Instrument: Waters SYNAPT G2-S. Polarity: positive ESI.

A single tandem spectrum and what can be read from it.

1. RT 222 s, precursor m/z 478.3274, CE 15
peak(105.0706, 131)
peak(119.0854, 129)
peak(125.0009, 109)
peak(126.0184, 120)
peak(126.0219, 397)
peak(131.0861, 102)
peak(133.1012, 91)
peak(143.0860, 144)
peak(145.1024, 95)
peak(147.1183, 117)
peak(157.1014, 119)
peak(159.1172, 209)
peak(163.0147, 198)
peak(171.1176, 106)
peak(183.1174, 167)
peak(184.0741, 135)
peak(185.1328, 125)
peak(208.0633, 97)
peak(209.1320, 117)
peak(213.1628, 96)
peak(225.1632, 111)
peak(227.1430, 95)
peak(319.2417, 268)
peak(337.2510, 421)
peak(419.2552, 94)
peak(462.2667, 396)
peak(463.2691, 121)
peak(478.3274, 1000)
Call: Losses from the precursor: C3H9N to 419.2552. Likely the lipid LPC 16:0 (C24H50NO7P, [M+H-H2O]+). This ion alone may not settle the call.
